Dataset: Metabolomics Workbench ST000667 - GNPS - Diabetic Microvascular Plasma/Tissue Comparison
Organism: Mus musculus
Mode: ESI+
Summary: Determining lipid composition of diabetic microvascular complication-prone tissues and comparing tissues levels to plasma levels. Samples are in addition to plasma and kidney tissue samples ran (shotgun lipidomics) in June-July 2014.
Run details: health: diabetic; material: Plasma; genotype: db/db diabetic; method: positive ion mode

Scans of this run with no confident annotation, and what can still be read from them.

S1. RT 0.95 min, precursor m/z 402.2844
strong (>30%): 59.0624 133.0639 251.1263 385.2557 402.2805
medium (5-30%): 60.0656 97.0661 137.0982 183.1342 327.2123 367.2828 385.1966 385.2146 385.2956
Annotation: No confident match or formula.

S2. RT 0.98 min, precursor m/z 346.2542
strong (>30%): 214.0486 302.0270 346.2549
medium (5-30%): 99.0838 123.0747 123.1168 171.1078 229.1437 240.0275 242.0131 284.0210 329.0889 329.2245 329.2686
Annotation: Small ions: 123.1168 C9H15+.

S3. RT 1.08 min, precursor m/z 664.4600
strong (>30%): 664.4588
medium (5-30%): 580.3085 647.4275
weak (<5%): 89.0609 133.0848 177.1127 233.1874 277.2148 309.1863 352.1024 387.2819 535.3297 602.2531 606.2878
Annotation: Ion formula probably C34H66NO11+. This spectrum alone may not be enough to confirm it.

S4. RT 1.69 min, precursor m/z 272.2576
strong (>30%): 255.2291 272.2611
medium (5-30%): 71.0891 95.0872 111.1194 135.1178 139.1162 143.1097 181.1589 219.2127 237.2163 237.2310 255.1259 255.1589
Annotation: No annotation.

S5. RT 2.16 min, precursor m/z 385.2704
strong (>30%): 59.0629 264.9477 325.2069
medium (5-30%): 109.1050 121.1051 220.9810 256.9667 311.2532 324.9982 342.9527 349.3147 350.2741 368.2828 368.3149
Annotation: Ion formula probably C23H38NaO3+. This spectrum alone may not be enough to confirm it.

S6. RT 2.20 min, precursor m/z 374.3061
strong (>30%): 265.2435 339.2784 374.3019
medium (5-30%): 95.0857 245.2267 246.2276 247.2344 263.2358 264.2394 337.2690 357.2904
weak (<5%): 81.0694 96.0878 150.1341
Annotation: Small ions: 95.0857 C7H11+, 81.0694 C6H9+.

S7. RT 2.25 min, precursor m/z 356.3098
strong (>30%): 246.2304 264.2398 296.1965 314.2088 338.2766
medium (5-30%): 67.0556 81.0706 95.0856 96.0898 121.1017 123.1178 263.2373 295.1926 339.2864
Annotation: Small ions: 123.1178 C9H15+, 121.1017 C9H13+, 95.0856 C7H11+, 81.0706 C6H9+.

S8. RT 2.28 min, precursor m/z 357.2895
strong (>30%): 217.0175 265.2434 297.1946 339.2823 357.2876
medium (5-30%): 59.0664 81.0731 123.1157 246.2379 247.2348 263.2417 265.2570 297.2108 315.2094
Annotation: Ion formula probably C21H39O4+. The selected precursor is its M+2 isotope peak.
